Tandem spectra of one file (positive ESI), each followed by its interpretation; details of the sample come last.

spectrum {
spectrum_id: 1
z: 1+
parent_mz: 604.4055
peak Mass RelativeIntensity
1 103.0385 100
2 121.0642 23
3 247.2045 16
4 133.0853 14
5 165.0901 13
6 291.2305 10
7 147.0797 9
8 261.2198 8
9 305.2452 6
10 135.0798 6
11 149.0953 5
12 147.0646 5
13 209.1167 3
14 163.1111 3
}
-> [M+NH4]+ of C31H54O10; a weak lead is CCCCCCCCCc1ccc(OCCOCCOCCOCCOCCOCCOCCOCC(=O)O)cc1 or something close to it. Confidence 0.52. Elutes at 1015 s.
Peaks:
- 305.2452 C20H33O2+
- 291.2305 C19H31O2+
- 261.2198 C18H29O+
- 247.2045 C17H27O+
- 165.0901 C10H13O2+
- 149.0953 C10H13O+
- 147.0797 C10H11O+
- 147.0646 C6H11O4+
- 135.0798 C9H11O+
- 133.0853 C6H13O3+
- 121.0642 C8H9O+
- 103.0385 C4H7O3+
Structure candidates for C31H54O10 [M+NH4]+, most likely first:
- 38% CCCCCCCCCc1ccc(OCCOCCOCCOCCOCCOCCOCCOCC(=O)O)cc1
- 6% CCC(C)CCC(CC)c1ccc(OCCOCCOCCOCCOCCOCCOCCOCC(=O)O)cc1
- 56% none of these

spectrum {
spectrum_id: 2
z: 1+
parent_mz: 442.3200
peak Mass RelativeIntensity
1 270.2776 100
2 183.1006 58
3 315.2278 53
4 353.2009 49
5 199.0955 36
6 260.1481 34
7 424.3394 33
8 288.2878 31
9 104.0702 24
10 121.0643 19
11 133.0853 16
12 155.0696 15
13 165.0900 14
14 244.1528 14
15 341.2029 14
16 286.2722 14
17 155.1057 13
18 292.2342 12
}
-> Fragments with one fitting formula: 155.0696 C8H11O3+, 133.0853 C6H13O3+, 121.0643 C8H9O+, 104.0702 C4H10NO2+. No confident formula. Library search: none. Elutes at 987 s.

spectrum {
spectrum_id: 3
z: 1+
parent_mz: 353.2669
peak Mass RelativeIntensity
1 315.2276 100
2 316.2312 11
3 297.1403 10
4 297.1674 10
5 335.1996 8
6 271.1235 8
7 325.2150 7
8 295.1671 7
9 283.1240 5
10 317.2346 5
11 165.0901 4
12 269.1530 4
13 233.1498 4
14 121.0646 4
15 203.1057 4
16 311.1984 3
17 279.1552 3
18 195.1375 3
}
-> Best ion formula, uncertain: C21H37O4+. Another ion of the same compound would help confirm this. Elutes at 1010 s.

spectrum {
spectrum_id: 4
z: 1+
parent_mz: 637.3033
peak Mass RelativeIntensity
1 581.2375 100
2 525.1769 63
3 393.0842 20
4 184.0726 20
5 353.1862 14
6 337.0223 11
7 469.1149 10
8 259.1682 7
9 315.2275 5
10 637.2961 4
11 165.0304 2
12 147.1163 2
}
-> Best ion formula, uncertain: C33H51O8P2+. This scan alone may not settle the call. Confidence 0.69. Elutes at 1344 s.
Peaks:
- 637.2961 C33H51O8P2+ (precursor)
- 525.1769 C25H35O8P2+
- 469.1149 C21H27O8P2+
- 393.0842 C15H23O8P2+
- 353.1862 C19H30O4P+
- 337.0223 C11H15O8P2+
- 259.1682 C17H23O2+
- 184.0726 C9H12O4+•

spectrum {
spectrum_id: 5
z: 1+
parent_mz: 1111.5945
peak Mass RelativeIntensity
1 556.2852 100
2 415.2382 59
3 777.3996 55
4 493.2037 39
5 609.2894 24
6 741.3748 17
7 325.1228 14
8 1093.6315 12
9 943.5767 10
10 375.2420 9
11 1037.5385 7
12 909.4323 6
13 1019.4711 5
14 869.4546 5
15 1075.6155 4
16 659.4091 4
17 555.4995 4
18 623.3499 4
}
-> Best ion formula, uncertain: C56H93N2O16P2+. Another ion of the same compound would help confirm this. Elutes at 1006 s.

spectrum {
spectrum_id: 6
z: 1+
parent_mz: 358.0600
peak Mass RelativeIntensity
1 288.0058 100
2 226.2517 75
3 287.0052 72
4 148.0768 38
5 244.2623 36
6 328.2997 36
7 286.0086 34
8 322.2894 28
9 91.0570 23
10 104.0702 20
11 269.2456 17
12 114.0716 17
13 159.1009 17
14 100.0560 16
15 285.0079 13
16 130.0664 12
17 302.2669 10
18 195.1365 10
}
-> Fragments with one fitting formula: 104.0702 C4H10NO2+. No confident formula. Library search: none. Elutes at 1234 s.

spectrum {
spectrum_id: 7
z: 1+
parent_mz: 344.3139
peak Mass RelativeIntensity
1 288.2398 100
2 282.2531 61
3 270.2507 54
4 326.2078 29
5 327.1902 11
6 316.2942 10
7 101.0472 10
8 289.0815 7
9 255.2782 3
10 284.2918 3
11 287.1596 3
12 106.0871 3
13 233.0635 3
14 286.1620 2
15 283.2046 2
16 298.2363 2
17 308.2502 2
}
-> Best ion formula, uncertain: C20H42NO3+. Much of the strong signal is not assigned to this ion. Elutes at 1227 s.

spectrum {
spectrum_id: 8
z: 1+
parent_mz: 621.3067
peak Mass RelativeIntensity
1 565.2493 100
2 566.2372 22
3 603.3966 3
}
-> Candidate ion formulas, none certain: C29H49O14+ (score 0.11, explains 50%). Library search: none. Elutes at 1258 s.

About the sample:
Species: Homo sapiens
Mass spectrometer: LTQ Orbitrap Velos
Preparation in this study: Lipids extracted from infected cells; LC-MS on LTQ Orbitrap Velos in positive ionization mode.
This injection: material: cells; treatment: icSARS-CoV infection; method: lipidomics, positive ionization, LTQ Orbitrap Velos; time: 0 h post-infection; strain: 2B4; dose: MOI 5
Dataset: Lipidomics charactarization of SARS infected 2B4 cells positive ionization
MassIVE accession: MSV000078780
